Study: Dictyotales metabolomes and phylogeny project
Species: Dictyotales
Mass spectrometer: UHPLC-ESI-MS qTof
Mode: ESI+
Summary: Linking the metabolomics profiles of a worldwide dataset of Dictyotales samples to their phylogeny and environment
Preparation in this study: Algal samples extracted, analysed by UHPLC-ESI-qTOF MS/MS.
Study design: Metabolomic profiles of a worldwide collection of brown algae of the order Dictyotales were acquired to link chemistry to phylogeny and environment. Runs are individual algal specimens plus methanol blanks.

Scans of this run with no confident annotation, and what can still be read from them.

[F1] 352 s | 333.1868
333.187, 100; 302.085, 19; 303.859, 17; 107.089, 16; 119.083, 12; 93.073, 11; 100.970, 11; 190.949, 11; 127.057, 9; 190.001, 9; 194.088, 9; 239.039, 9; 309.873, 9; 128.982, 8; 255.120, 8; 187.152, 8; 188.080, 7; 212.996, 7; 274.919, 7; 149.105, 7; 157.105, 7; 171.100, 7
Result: No confident formula. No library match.

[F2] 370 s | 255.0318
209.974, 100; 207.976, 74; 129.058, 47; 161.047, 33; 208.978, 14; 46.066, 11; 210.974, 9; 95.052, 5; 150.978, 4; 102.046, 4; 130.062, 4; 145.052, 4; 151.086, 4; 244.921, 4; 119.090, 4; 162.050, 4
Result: Losses from the precursor: C2H7N to 209.974. Fragments with one fitting formula: 46.066 C2H8N+. No confident formula. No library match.

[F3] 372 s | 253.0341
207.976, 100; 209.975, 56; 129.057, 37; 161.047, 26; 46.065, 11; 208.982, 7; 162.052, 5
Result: Losses from the precursor: C2H7N to 207.976. Fragments with one fitting formula: 46.065 C2H8N+. No confident formula. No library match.

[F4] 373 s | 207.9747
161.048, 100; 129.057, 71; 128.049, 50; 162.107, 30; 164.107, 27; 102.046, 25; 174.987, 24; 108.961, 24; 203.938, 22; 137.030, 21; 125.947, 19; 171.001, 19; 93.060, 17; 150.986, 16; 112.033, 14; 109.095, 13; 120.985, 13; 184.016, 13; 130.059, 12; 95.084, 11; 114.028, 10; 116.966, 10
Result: No confident formula. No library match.

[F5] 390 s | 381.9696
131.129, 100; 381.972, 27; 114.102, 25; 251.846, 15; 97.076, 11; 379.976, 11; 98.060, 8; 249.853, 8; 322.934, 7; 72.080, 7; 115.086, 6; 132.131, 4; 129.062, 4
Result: Fragments with one fitting formula: 131.129 C5H15N4+, 115.086 C5H11N2O+, 114.102 C5H12N3+, 98.060 C5H8NO+, 97.076 C5H9N2+, 72.080 C4H10N+. No confident formula. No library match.

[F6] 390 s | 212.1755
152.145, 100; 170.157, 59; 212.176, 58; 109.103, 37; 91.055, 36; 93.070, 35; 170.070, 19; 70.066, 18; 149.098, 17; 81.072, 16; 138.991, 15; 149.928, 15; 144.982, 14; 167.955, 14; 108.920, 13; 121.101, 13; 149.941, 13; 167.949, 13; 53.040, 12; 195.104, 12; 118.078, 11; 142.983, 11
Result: Best ion formula, uncertain: C11H22N3O+. The call may need more than this one scan. Some main peaks are unassigned, so the spectrum may be mixed.

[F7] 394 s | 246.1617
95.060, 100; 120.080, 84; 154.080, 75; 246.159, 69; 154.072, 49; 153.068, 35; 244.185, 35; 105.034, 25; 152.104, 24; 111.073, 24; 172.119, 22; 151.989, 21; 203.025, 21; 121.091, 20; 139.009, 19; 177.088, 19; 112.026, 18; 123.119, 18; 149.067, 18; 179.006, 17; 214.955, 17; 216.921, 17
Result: Fragments with one fitting formula: 95.060 C5H7N2+. No confident formula. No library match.

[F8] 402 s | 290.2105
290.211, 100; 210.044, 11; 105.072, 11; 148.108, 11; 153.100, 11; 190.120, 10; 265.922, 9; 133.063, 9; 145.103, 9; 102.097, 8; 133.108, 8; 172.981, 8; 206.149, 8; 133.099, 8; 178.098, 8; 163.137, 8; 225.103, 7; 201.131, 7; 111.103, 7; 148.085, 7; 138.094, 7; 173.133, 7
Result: Best ion formula, uncertain: C18H28NO2+.
